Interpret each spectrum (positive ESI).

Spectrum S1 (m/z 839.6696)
86.0963 31 "C5H12N+" | 158.9665 15 | 161.0142 9 | 184.0726 100 "C5H15NO4P+" | 200.9532 8 | 216.9180 9 | 226.9483 76 | 239.2341 8 | 268.9581 10 | 282.2869 9 |
299.1996 15 | 322.8859 9 | 364.9339 18 | 378.9135 12 | 396.8843 9 | 404.9101 8 | 430.9124 18 | 433.0761 9 | 552.8688 8 | 591.8431 9 |
638.8295 9 | 652.6018 15 "C44H78NO2+" | 654.6205 27 "C44H80NO2+" | 656.0594 10 | 656.5917 59 | 657.6114 38 | 683.3253 8 | 726.7498 10 | 768.9860 10 | 776.5703 8 |
777.5919 10 "C45H82N2O6P+ loss of C3H10O" | 779.6017 17 "C45H84N2O6P+ loss of C3H8O" | 780.5917 94 "C45H83NO7P+ loss of C3H9N" | 781.5935 17 | 782.6151 10 "C46H87O7P+•" | 837.6932 9
Which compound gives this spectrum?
Tentative composition C48H92N2O7P+. This scan alone may not settle the call. Confidence 0.69. RT = 6.4 min

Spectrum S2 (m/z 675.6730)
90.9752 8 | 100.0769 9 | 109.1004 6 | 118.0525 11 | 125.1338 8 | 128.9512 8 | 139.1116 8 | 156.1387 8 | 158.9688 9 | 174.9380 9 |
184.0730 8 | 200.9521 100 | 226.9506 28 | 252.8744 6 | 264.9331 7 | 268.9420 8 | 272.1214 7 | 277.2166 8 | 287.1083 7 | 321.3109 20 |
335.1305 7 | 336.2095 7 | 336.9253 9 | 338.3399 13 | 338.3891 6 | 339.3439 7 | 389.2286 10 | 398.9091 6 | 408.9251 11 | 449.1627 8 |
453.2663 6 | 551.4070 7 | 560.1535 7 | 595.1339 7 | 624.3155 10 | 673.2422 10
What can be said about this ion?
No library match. Formula: undetermined. By mass alone: 156.1387 C9H18NO+, 109.1004 C8H13+. RT = 6.5 min

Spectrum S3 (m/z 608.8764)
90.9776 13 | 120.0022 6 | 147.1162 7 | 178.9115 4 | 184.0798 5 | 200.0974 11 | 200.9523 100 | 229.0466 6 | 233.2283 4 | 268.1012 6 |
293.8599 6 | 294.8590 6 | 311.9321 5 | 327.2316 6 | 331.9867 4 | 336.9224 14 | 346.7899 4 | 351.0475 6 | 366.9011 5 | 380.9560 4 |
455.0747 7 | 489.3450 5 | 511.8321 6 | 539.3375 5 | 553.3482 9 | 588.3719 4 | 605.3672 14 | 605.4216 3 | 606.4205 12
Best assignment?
Reads as inorganic or metal-containing ion. This scan alone may not settle the call. Confidence 0.78. RT = 6.6 min

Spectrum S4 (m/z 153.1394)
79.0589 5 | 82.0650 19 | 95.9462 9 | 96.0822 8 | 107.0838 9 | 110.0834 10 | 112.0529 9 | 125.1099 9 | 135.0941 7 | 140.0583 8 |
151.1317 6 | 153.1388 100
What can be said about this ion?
Tentative composition C9H17N2+. RT = 6.6 min

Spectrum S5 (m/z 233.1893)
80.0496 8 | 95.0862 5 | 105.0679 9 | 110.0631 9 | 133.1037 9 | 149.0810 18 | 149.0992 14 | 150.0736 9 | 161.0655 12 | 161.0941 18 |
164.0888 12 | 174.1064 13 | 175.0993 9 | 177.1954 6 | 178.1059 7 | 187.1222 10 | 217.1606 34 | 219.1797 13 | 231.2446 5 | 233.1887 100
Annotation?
Composition C16H25O+; not identified further. This scan alone may not settle the call. RT = 6.6 min

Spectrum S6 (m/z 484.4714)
88.0750 13 "C4H10NO+" | 102.0908 6 "C5H12NO+" | 106.0848 7 | 123.0403 5 | 184.8862 3 | 184.9818 5 | 218.2113 4 "C12H28NO2+" | 226.7641 5 | 228.2006 9 | 228.2328 70 "C14H30NO+" |
229.2350 18 | 230.2494 6 | 255.0638 5 | 255.1918 9 | 255.2334 6 | 256.1736 3 | 256.2640 26 "C16H34NO+" | 256.2990 10 "C17H38N+" | 257.2321 4 | 257.2675 19 |
269.1922 6 | 274.2764 6 | 283.2638 100 "C18H35O2+" | 284.2687 13 | 284.3044 11 | 299.2328 9 | 327.1342 5 | 330.9370 4 | 384.2805 4 | 437.2686 22 |
441.3004 3 | 446.1829 5 | 453.2013 4 | 481.3241 4 | 481.4099 6 | 484.4710 76 "C30H62NO3+ precursor"
What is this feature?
Tentative composition C30H62NO3+. Confidence 0.78. RT = 6.6 min

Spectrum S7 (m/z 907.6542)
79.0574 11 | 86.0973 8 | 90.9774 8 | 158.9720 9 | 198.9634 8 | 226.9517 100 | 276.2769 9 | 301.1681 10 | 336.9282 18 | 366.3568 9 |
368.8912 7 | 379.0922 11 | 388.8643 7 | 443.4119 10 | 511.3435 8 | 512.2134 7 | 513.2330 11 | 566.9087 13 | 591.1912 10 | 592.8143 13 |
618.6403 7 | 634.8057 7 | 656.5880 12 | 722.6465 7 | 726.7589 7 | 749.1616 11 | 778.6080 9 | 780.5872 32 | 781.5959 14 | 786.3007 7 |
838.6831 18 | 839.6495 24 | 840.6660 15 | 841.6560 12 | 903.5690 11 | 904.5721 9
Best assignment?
Tentative composition C49H93N2NaO9P+. Another ion of the same compound would help confirm this. Much of the strong signal is not assigned to this ion. RT = 6.6 min

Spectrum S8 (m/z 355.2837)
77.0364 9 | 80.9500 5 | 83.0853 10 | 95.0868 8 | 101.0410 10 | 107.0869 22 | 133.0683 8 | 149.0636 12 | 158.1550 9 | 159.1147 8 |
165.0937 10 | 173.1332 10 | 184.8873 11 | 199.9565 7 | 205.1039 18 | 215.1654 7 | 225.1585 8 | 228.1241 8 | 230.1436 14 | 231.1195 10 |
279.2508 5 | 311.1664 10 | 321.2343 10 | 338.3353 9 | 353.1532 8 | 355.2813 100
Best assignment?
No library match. Formula: undetermined. By mass alone: 83.0853 C6H11+. RT = 6.7 min

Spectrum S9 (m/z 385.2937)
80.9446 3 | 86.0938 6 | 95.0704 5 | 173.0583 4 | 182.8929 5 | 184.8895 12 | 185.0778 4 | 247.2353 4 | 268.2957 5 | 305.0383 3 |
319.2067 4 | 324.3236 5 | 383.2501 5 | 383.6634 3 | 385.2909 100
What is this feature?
Reads as siloxane background ion. This scan alone may not settle the call. Confidence 0.90. RT = 6.7 min

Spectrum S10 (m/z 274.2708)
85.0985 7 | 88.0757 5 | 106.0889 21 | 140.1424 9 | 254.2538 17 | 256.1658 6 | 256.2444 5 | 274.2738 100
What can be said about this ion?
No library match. Formula: undetermined. RT = 6.7 min

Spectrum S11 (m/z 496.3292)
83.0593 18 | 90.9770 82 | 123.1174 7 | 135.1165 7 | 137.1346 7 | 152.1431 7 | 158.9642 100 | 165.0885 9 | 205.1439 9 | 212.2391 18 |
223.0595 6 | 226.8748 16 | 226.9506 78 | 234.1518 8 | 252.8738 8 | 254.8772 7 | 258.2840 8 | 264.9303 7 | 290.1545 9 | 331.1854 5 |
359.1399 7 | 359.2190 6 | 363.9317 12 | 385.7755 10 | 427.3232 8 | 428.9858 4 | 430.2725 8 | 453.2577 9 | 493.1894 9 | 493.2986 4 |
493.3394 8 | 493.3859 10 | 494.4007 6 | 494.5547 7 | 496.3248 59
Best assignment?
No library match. Formula: undetermined. By mass alone: 152.1431 C10H18N+, 135.1165 C10H15+, 123.1174 C9H15+. RT = 6.8 min

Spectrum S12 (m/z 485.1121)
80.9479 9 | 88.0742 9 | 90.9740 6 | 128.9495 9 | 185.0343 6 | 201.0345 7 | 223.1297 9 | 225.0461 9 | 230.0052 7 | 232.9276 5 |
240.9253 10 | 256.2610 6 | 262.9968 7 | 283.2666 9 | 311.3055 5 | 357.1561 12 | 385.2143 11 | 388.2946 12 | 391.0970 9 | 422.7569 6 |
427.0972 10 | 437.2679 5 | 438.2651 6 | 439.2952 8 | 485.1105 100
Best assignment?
Tentative composition C23H21F3N2NaO3S+. Another ion of the same compound would help confirm this. RT = 6.8 min

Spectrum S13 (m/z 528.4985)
90.9757 5 | 103.9820 4 | 184.8875 6 | 185.8822 5 | 197.1133 5 | 200.9566 6 | 210.1827 6 | 216.9198 5 | 226.9520 8 | 264.0380 7 |
270.2473 3 | 283.2283 4 "C17H31O3+" | 283.2635 100 "C18H35O2+" | 284.2661 23 | 298.2728 6 "C18H36NO2+" | 352.9128 5 | 412.2253 8 | 417.2434 5 | 423.3276 5 | 451.2417 7 |
454.2058 5 | 509.2849 4 | 510.4964 5 | 525.2897 6 | 525.3422 17 | 526.2836 3 | 526.3483 6 | 526.3815 4 | 526.4413 8 | 526.5154 7
What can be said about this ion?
Tentative composition C32H66NO4+. Confidence 0.74. RT = 6.8 min

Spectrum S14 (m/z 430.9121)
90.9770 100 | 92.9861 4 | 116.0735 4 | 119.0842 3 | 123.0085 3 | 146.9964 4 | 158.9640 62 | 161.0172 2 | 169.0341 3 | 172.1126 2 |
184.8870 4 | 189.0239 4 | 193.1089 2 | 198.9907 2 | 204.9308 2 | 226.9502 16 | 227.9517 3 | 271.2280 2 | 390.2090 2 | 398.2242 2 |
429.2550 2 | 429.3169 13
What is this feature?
Probably not a sample metabolite as such: salt cluster ion, C6H6O12Na7+. Confidence 0.84. RT = 6.8 min

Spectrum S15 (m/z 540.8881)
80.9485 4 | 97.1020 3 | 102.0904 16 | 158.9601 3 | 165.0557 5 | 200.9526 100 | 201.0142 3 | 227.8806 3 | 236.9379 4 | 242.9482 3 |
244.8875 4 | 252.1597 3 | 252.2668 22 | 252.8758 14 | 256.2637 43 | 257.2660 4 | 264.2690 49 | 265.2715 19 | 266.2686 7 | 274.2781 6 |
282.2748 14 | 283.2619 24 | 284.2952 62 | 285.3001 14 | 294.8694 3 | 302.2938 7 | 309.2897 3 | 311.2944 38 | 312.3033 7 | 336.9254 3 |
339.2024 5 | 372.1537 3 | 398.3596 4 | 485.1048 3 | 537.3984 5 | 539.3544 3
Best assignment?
Reads as inorganic or metal-containing ion. This scan alone may not settle the call. Confidence 0.56. RT = 6.8 min

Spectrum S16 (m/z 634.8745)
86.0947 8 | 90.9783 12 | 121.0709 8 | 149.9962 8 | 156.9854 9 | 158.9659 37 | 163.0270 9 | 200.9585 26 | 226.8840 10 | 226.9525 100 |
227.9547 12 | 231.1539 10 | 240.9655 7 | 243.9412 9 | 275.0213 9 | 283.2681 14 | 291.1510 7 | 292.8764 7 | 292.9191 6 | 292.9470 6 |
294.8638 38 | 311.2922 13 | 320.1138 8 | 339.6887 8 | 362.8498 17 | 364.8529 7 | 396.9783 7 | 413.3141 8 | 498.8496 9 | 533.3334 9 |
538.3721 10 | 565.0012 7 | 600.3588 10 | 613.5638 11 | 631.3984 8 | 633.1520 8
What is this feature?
Reads as inorganic or metal-containing ion. This scan alone may not settle the call. Confidence 0.78. RT = 6.9 min

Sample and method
Mass spectrometer: maXis
Preparation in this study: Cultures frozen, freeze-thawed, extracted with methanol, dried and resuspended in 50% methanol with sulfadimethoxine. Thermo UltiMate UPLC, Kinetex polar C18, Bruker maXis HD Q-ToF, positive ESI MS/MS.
Strain: Propionibacterium acnes HL005PA2
Medium: fecal culture medium with bile salts
Run type: medium control
Method: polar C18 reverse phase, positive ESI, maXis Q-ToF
Extract: methanol
Time: 72 h anaerobic incubation
Project: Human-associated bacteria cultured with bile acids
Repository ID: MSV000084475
